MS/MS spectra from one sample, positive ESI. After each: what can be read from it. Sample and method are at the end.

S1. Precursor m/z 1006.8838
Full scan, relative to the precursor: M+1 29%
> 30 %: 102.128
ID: Tentative composition C65H116NO6+. A better scan would help confirm this. Retention 992 s. CE 25.

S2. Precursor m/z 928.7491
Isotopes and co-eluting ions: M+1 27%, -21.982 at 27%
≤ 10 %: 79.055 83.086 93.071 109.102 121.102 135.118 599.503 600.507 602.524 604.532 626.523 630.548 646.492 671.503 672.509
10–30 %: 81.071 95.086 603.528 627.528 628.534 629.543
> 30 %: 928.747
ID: Ion formula C59H100NaO6+; adduct and structure open. What was isolated is the M+1 isotope of that ion. Retention 995 s. CE 25.

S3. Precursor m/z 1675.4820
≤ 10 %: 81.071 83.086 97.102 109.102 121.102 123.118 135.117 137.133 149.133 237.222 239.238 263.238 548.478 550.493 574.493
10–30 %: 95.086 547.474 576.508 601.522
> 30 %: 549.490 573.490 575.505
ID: Ion formula C106H196NO12+; adduct and structure open. Another ion of the same compound would help confirm this. Some main peaks are unassigned, so the spectrum may be mixed. Retention 988 s. CE 25.

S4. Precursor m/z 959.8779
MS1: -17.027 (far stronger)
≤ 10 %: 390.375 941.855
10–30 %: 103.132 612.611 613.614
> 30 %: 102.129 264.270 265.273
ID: Tentative composition C60H115N2O6+. Another ion of the same compound would help confirm this. Retention 991 s. CE 25.

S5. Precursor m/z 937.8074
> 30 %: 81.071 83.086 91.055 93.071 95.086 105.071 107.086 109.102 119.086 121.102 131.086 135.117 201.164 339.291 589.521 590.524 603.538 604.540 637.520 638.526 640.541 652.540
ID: Tentative composition C60H106NO6+. Retention 993 s. CE 25.

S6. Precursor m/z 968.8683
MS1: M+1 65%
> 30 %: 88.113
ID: Tentative composition C62H114NO6+. A better scan would help confirm this. Retention 989 s. CE 25.

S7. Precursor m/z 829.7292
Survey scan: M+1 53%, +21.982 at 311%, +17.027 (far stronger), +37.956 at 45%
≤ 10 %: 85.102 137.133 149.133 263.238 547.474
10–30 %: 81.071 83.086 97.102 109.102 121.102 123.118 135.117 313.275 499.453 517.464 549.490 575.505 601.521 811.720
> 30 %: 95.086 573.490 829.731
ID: Ion formula C53H97O6+; adduct and structure open. Retention 989 s. CE 25.

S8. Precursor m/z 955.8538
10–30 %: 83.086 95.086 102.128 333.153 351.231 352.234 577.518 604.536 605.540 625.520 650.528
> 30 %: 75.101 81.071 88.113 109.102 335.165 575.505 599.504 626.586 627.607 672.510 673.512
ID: Tentative composition C61H112NO6+. What was isolated is the M+1 isotope of that ion. Retention 994 s. CE 25.

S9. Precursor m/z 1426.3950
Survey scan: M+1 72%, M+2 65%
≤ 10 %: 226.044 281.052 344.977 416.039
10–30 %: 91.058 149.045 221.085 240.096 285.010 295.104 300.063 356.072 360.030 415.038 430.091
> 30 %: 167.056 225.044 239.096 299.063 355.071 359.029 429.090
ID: Reads as siloxane background ion. Retention 994 s. CE 25.

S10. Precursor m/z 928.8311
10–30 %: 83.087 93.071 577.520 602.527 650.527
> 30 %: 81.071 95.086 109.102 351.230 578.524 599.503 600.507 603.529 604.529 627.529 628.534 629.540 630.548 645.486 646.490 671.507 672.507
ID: Tentative composition C59H108NO6+. What was isolated is the M+2 isotope of that ion. The spectrum may be mixed. Retention 994 s. CE 25.

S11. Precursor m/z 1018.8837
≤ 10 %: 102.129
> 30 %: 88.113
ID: Tentative composition C66H116NO6+. Class: Glycerolipids. Retention 987 s. CE 25.

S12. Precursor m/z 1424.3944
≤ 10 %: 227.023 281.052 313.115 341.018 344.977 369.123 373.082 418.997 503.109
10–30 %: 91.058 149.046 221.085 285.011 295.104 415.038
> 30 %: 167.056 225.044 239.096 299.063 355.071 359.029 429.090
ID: Reads as siloxane background ion. Retention 994 s. CE 25.

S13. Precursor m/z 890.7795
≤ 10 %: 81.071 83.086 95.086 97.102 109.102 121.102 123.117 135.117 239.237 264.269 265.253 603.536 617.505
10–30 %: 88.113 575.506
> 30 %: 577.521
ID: Ion formula C55H104NO7+; adduct and structure open. The spectrum may be mixed. Retention 990 s. CE 25.

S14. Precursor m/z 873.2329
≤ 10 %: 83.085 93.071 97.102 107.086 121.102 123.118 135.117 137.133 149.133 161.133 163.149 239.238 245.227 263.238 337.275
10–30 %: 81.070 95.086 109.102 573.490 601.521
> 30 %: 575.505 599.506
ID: Small ions: 135.117 C10H15+, 123.118 C9H15+, 109.102 C8H13+, 95.086 C7H11+. Retention 990 s. CE 25.

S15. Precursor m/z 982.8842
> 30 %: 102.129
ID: Tentative composition C63H116NO6+. A better scan would help confirm this. Retention 989 s. CE 25.

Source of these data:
Mass spectrometer: Thermo Q Exactive Plus Orbitrap
Run type: pooled QC
Method: positive mode, reversed phase C18
Sample: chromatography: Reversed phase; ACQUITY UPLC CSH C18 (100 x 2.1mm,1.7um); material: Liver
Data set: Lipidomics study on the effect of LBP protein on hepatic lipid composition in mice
